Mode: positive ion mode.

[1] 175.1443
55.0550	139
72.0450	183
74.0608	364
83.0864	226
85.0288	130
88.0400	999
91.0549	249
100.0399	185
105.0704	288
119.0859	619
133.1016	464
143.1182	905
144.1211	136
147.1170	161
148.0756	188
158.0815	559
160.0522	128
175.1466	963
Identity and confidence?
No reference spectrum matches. Formula: undetermined. Neutral losses: CH4O to 143.1182. By mass alone: 143.1182 C7H15N2O+, 88.0400 C3H6NO2+, 74.0608 C3H8NO+, 72.0450 C3H6NO+. Retention time: 15.3 min.

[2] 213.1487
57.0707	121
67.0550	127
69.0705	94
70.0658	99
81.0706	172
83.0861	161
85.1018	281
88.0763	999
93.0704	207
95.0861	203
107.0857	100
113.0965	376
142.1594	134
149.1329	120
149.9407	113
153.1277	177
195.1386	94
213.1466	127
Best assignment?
Ion formula C12H21O3+; adduct and structure open. Estimated probability 0.99. Retention time: 15.3 min.
Annotated peaks: m/z 57.0707 C4H9+ | m/z 67.0550 C5H7+ | m/z 69.0705 C5H9+ | m/z 81.0706 C6H9+ | m/z 83.0861 C6H11+ | m/z 85.1018 C6H13+ | m/z 93.0704 C7H9+ | m/z 95.0861 C7H11+ | m/z 107.0857 C8H11+ | m/z 113.0965 C7H13O+ | m/z 149.1329 C11H17+ (loss of CH2O2 + H2O) | m/z 153.1277 C10H17O+ (loss of C2H4O2) | m/z 195.1386 C12H19O2+ (loss of H2O)

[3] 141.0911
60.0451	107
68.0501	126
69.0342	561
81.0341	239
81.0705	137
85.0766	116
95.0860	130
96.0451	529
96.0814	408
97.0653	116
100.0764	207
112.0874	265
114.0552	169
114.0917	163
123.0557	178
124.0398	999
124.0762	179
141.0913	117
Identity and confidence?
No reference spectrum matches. Formula: undetermined. Neutral losses: CH2O2 to 95.0860, C2H4O2 to 81.0705. By mass alone: 112.0874 C5H10N3+, 100.0764 C5H10NO+, 97.0653 C6H9O+, 96.0814 C6H10N+, 96.0451 C5H6NO+, 95.0860 C7H11+, 85.0766 C4H9N2+, 81.0705 C6H9+, 81.0341 C5H5O+, 69.0342 C4H5O+, 68.0501 C4H6N+. Retention time: 15.5 min.

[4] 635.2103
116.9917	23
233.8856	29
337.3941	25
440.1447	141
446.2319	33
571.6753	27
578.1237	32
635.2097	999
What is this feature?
Ion formula probably C32H36NaO12+. Retention time: 15.5 min.

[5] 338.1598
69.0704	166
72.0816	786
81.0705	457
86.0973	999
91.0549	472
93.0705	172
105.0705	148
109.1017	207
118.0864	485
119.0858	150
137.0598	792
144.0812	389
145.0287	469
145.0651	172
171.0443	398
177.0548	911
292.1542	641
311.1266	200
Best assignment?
Likely formula C17H23NO6 ([M+H]+, ion C17H24NO6+). Estimated probability 0.82. Retention time: 15.6 min.
Annotated peaks: m/z 69.0704 C5H9+ | m/z 72.0816 C4H10N+ | m/z 81.0705 C6H9+ | m/z 86.0973 C5H12N+ | m/z 91.0549 C7H7+ | m/z 93.0705 C7H9+ | m/z 105.0705 C8H9+ | m/z 109.1017 C8H13+ | m/z 118.0864 C5H12NO2+ | m/z 119.0858 C9H11+ | m/z 137.0598 C8H9O2+ | m/z 144.0812 C10H10N+ | m/z 145.0287 C9H5O2+ | m/z 145.0651 C10H9O+ | m/z 171.0443 C11H7O2+ | m/z 177.0548 C10H9O3+

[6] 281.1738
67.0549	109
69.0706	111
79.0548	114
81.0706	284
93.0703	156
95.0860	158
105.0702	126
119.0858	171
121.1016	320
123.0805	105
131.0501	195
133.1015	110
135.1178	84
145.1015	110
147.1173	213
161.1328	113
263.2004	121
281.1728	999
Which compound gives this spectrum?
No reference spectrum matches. Formula: undetermined. By mass alone: 161.1328 C12H17+, 147.1173 C11H15+, 145.1015 C11H13+, 135.1178 C10H15+, 133.1015 C10H13+, 123.0805 C8H11O+, 121.1016 C9H13+, 119.0858 C9H11+, 105.0702 C8H9+, 95.0860 C7H11+, 93.0703 C7H9+, 81.0706 C6H9+, 79.0548 C6H7+, 69.0706 C5H9+, 67.0549 C5H7+. Retention time: 15.7 min.

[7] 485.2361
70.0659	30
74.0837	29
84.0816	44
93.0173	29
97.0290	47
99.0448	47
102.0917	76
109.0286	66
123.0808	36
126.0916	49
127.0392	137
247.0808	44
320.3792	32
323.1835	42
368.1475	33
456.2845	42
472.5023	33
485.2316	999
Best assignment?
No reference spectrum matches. Formula: undetermined. Neutral losses: C6H10O5 to 323.1835. By mass alone: 127.0392 C6H7O3+, 126.0916 C7H12NO+, 123.0808 C8H11O+, 109.0286 C6H5O2+, 102.0917 C5H12NO+, 99.0448 C5H7O2+, 97.0290 C5H5O2+, 84.0816 C5H10N+. Retention time: 15.7 min.

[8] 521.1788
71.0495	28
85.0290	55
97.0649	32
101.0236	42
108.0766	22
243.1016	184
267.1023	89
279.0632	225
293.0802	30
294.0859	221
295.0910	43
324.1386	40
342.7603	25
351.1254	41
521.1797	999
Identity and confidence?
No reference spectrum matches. Formula: undetermined. By mass alone: 101.0236 C4H5O3+, 97.0649 C6H9O+, 85.0290 C4H5O2+, 71.0495 C4H7O+. Retention time: 15.8 min.

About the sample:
Sample origin: Cyrtopodium glutiniferum
Instrument: Q Exactive Plus
Preparation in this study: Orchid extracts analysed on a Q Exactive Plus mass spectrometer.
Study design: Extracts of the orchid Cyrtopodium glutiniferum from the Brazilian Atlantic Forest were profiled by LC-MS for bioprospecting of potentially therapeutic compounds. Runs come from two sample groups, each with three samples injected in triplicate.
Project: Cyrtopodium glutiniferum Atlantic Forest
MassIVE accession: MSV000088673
